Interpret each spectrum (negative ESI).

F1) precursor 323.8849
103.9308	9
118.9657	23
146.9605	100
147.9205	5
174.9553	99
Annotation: Likely inorganic or metal-containing ion. Observed at 13.1 min. Energy setting: 35.

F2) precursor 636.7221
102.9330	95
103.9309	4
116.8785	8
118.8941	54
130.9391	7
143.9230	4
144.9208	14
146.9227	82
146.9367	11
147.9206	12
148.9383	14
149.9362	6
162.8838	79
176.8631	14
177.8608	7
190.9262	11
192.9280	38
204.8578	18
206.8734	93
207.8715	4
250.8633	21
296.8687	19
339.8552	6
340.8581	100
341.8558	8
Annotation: Likely inorganic or metal-containing ion. Observed at 13.0 min. Energy setting: 35.

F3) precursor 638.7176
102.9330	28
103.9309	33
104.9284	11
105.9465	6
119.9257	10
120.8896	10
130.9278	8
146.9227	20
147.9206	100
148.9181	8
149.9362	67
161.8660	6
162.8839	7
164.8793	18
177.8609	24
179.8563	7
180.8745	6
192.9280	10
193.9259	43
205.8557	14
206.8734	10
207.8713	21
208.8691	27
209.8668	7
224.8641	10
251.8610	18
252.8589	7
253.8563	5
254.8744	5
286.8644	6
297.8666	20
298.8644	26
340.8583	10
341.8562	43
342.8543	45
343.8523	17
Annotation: Likely inorganic or metal-containing ion. Observed at 13.0 min. Energy setting: 35.

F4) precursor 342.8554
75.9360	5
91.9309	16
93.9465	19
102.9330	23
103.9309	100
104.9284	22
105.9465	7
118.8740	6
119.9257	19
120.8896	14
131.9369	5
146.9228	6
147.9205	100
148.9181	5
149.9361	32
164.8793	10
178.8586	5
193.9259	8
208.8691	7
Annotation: Likely inorganic or metal-containing ion. Observed at 13.1 min. Energy setting: 35.

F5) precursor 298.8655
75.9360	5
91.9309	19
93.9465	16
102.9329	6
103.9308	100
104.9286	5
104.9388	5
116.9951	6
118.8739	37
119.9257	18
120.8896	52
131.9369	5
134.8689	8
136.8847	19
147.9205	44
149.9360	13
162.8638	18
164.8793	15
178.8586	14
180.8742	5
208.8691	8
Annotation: Likely inorganic or metal-containing ion. Observed at 13.0 min. Energy setting: 35.

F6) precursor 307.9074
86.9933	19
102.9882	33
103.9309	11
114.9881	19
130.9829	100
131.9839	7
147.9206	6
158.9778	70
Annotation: Likely inorganic or metal-containing ion. Observed at 13.1 min. Energy setting: 35.

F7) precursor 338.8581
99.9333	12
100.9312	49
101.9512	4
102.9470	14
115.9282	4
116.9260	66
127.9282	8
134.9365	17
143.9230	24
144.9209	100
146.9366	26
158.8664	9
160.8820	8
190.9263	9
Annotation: Likely inorganic or metal-containing ion. Observed at 13.0 min. Energy setting: 35.

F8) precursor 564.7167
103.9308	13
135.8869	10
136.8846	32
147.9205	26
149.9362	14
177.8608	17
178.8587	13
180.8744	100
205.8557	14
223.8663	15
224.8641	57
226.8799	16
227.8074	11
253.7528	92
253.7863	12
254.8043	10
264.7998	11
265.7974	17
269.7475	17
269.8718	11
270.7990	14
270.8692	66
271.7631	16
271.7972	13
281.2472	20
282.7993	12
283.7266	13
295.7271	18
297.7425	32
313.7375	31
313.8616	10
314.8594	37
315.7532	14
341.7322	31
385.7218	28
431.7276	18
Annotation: Likely inorganic or metal-containing ion. Observed at 13.0 min. Energy setting: 35.

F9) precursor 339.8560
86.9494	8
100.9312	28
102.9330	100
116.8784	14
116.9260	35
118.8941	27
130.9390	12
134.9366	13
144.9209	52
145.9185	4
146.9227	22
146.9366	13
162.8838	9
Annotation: Likely inorganic or metal-containing ion. Observed at 13.0 min. Energy setting: 35.

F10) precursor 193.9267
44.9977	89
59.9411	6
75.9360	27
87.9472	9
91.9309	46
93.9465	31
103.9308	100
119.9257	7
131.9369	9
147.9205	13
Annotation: Likely inorganic or metal-containing ion. Observed at 13.0 min. Energy setting: 35.

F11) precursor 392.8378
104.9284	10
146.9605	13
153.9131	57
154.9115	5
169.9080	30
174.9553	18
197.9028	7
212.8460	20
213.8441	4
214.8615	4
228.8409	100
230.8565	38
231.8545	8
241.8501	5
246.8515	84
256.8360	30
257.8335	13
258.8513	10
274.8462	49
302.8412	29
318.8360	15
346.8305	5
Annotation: Likely inorganic or metal-containing ion. Observed at 13.1 min. Energy setting: 35.

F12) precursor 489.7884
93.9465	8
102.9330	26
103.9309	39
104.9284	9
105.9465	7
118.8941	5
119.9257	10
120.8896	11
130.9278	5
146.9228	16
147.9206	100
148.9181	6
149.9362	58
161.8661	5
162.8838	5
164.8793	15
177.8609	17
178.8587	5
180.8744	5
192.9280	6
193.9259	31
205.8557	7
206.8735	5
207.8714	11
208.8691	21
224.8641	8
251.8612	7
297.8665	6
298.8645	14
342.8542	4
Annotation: Likely inorganic or metal-containing ion. Observed at 13.0 min. Energy setting: 35.

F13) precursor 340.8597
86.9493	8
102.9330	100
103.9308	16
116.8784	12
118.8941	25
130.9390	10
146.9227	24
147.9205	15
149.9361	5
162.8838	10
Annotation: Likely inorganic or metal-containing ion. Observed at 13.0 min. Energy setting: 35.

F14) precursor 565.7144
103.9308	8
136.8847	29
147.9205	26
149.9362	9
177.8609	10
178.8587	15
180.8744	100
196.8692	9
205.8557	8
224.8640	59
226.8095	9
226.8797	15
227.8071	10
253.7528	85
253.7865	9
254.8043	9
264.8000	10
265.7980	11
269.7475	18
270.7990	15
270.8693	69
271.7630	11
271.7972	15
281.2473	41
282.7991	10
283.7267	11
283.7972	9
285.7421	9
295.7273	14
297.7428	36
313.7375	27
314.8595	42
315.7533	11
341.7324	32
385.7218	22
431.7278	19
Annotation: Likely inorganic or metal-containing ion. Observed at 13.1 min. Energy setting: 35.

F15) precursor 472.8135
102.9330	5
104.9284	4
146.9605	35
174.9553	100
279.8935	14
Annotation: Likely inorganic or metal-containing ion. Observed at 13.1 min. Energy setting: 35.

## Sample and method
Sample origin: Homo sapiens
Instrument: Thermo Orbitrap Fusion Lumos Tribrid
Study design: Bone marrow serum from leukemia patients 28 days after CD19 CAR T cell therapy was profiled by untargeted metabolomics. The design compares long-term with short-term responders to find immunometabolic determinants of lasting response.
Material: bone marrow serum
Treatment: CD19 CAR T cell therapy
Clinical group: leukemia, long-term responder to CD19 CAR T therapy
Method: reversed-phase negative
Time: day 28 after CAR T infusion
Project: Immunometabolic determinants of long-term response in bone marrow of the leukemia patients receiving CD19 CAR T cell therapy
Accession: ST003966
